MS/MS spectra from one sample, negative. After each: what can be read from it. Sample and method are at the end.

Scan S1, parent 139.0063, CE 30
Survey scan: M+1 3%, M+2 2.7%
major [over 50%]: 96.9591 [HO4S- (C3H6 lost)]. moderate [10 to 50%]: 97.9304, 139.0065 [C3H7O4S- (precursor)].
Assignment: Ion C3H7O4S-, likely [M-H]- of C3H8O4S; structure open. Confidence 0.85. Retention time: 11.3 min.
Candidates for C3H8O4S [M-H]-, with the chance of each: propan-2-yl hydrogen sulfate, CC(C)OS(=O)(=O)O (0.24); propyl hydrogen sulfate, CCCOS(=O)(=O)O (0.21); 2-hydroxypropane-1-sulfonic acid, CC(O)CS(=O)(=O)O (0.05); none of these (0.50)

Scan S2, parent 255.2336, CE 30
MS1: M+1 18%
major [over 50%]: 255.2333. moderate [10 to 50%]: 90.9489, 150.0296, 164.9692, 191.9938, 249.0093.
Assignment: Best ion formula, uncertain: C16H31O2-. Retention time: 11.3 min.

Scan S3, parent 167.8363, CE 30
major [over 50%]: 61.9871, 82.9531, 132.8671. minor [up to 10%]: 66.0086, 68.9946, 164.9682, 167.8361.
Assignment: Likely inorganic or metal-containing ion. Confidence 0.80. The spectrum may be mixed. Retention time: 11.3 min.

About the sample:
Source: Homo sapiens
MS platform: Thermo Q Exactive Orbitrap
Time: 24 h
Treatment: normoxia (control)
Material: cultured cells
Method: negative mode, reversed phase
Strain: T24 bladder cancer cell line
Run details: sample source: T24 cells
Title: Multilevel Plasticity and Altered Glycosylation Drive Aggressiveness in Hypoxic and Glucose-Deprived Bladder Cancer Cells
